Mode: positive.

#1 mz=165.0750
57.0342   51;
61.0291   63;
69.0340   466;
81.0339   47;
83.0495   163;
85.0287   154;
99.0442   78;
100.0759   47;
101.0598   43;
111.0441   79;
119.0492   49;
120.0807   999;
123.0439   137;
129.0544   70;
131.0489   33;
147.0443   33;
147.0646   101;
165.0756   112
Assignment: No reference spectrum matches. No formula scored well. Neutral losses: H2O to 147.0646. By mass alone: 99.0442 C5H7O2+, 61.0291 C2H5O2+. Retention 1.6 min.

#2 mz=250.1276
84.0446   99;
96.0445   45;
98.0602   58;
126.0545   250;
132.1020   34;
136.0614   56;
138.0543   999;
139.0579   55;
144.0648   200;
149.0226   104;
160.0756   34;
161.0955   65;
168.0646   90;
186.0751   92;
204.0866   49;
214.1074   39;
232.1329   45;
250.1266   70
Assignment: [M+H]+ of C10H19NO6; best candidate, uncertain: CCOC1OC(CO)C(O)C(O)C1NC(C)=O. Class: Organooxygen compounds. Estimated probability 0.65. Retention 1.7 min.
Chance of each structure for C10H19NO6 [M+H]+: 0.65 CCOC1OC(CO)C(O)C(O)C1NC(C)=O; 0.35 none of these
Peak assignments: 84.0446: C4H6NO+; 96.0445: C5H6NO+; 98.0602: C5H8NO+; 126.0545: C6H8NO2+; 138.0543: C7H8NO2+; 144.0648: C6H10NO3+; 168.0646: C8H10NO3+; 186.0751: C8H12NO4+; 204.0866: C8H14NO5+; 250.1266: C10H20NO6+ (precursor)

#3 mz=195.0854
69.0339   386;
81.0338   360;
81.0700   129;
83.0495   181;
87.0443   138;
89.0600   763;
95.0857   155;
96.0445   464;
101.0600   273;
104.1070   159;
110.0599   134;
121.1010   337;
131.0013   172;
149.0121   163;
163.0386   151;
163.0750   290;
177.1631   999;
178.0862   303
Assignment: Ion C7H15O6+, likely [M+H]+ of C7H14O6; structure open. Retention 1.6 min.

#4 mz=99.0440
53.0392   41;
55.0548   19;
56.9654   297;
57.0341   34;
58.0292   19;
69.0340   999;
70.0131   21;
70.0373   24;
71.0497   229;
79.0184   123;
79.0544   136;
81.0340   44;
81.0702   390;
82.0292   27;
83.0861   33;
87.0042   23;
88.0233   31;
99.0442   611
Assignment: Ion formula probably C5H7O2+. Estimated probability 0.62. Retention 1.7 min.
Peak assignments: 53.0392: C4H5+; 69.0340: C4H5O+; 71.0497: C4H7O+; 81.0340: C5H5O+; 99.0442: C5H7O2+ (precursor)

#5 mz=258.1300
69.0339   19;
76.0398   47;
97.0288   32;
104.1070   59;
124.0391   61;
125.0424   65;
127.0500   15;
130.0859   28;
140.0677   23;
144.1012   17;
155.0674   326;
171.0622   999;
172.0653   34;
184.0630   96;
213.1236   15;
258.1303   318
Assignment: Ion formula probably C10H21NNaO5+. This ion alone may not settle the call. Estimated probability 0.83. Retention 1.6 min.
Peak assignments: 76.0398: C2H6NO2+; 104.1070: C5H14NO+; 124.0391: C6H6NO2+; 155.0674: C6H12NaO3+; 171.0622: C6H12NaO4+; 258.1303: C10H21NNaO5+ (precursor)

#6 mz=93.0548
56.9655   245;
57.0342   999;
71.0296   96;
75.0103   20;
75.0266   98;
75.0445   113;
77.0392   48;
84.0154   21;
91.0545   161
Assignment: [M+H]+ of C3H8O3; best candidate, uncertain: Glycerol, OCC(O)CO. Class: Organooxygen compounds. A better scan would help confirm this. Estimated probability 0.63. Retention 1.7 min.
Chance of each structure for C3H8O3 [M+H]+: 0.63 Glycerol, OCC(O)CO; 0.07 propane-1,1,2-triol, CC(O)C(O)O; 0.03 propane-1,2,2-triol, CC(O)(O)CO; 0.27 none of these
Peak assignments: 57.0342: C3H5O+; 75.0445: C3H7O2+

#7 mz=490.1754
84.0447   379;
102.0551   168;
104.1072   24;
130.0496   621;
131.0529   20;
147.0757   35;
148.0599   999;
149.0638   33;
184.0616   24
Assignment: Reads as magnesium adduct ion (MgC17H30N4O11+). Estimated probability 0.56. Retention 1.6 min.

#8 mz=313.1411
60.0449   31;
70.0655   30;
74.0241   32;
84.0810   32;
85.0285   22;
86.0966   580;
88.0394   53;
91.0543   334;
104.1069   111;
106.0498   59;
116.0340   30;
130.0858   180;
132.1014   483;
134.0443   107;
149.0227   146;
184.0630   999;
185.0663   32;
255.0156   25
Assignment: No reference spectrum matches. No formula scored well. By mass alone: 106.0498 C3H8NO3+, 104.1069 C5H14NO+, 91.0543 C7H7+, 88.0394 C3H6NO2+, 86.0966 C5H12N+. Commonly read as 91.0543 (benzyl or tropylium), 86.0966 (leucine or isoleucine immonium), though other structures fit. Retention 1.7 min.

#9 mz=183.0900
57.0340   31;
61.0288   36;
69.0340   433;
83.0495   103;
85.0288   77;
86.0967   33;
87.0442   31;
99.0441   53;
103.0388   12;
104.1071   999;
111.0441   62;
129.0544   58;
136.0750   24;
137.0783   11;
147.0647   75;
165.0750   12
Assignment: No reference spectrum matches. No formula scored well. By mass alone: 129.0544 C6H9O3+, 111.0441 C6H7O2+, 104.1071 C5H14NO+. Commonly read as 104.1071 (choline), though other structures fit. Retention 1.7 min.

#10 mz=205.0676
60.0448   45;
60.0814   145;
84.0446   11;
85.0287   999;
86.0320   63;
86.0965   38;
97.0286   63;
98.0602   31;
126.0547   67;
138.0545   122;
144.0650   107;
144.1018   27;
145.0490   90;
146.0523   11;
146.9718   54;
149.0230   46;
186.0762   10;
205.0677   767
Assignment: [M+Na]+ of C6H14O6; probably Mannitol, OCC(O)C(O)C(O)C(O)CO or a near isomer. Class: Organooxygen compounds. Estimated probability 0.87. Retention 1.6 min.
Chance of each structure for C6H14O6 [M+Na]+: 0.87 Mannitol, OCC(O)C(O)C(O)C(O)CO; 0.13 none of these
Peak assignments: 85.0287: C4H5O2+; 97.0286: C5H5O2+; 145.0490: C6H9O4+; 205.0677: C6H14NaO6+ (precursor)

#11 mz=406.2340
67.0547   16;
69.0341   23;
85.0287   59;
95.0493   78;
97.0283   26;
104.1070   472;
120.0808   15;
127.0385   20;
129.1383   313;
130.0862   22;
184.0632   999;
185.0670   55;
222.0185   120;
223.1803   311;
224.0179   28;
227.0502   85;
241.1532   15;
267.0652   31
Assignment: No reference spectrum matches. No formula scored well. By mass alone: 129.1383 C7H17N2+, 104.1070 C5H14NO+, 95.0493 C6H7O+, 85.0287 C4H5O2+. Commonly read as 104.1070 (choline), though other structures fit. Retention 1.7 min.

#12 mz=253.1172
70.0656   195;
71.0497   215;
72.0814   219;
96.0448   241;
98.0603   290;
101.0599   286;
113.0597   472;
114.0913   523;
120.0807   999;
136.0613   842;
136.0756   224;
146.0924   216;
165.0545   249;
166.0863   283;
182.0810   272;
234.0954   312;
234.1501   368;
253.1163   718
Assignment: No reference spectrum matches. No formula scored well. By mass alone: 146.0924 C5H12N3O2+, 136.0756 C8H10NO+, 120.0807 C8H10N+, 114.0913 C6H12NO+, 113.0597 C6H9O2+, 101.0599 C5H9O2+, 98.0603 C5H8NO+, 96.0448 C5H6NO+, 72.0814 C4H10N+, 71.0497 C4H7O+, 70.0656 C4H8N+. Commonly read as 136.0756 (tyrosine immonium), 120.0807 (phenylalanine immonium), 70.0656 (proline immonium), though other structures fit. Retention 1.7 min.

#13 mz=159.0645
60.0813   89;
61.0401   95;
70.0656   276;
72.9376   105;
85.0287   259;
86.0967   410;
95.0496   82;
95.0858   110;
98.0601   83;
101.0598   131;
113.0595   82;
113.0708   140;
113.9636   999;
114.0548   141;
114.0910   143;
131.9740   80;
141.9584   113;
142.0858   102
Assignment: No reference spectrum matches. No formula scored well. By mass alone: 114.0548 C5H8NO2+, 113.0708 C5H9N2O+, 113.0595 C6H9O2+, 101.0598 C5H9O2+, 98.0601 C5H8NO+, 95.0496 C6H7O+, 85.0287 C4H5O2+. Commonly read as 85.0287 (the acylcarnitine marker), though other structures fit. Retention 1.7 min.

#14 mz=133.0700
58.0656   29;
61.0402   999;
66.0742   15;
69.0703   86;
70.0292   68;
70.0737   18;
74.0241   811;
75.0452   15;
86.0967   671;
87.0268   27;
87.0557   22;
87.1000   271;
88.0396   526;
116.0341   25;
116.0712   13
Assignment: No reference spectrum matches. No formula scored well. By mass alone: 69.0703 C5H9+. Retention 1.6 min.

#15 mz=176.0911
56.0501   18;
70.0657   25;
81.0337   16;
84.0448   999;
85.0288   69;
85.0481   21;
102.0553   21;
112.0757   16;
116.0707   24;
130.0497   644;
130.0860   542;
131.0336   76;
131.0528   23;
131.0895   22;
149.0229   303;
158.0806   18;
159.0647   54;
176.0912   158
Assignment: [M+H]+ of C7H13NO4, probably Poly(gamma-ethyl L-glutamate), CCOC(=O)CCC(N)C(=O)O. Class: Carboxylic acids and derivatives. Estimated probability 0.76. Retention 1.6 min.
Chance of each structure for C7H13NO4 [M+H]+: 0.76 Poly(gamma-ethyl L-glutamate), CCOC(=O)CCC(N)C(=O)O; 0.24 none of these
Peak assignments: 84.0448: C4H6NO+; 85.0288: C4H5O2+; 130.0497: C5H8NO3+; 130.0860: C6H12NO2+; 131.0336: C5H7O4+; 159.0647: C7H11O4+; 176.0912: C7H14NO4+ (precursor)

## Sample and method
The study covers: Bacteria, Fungi
Acquired on: Q Exactive Plus
Sample: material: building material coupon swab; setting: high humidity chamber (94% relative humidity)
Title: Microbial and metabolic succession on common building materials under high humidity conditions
Tags: metabolomics, built environment
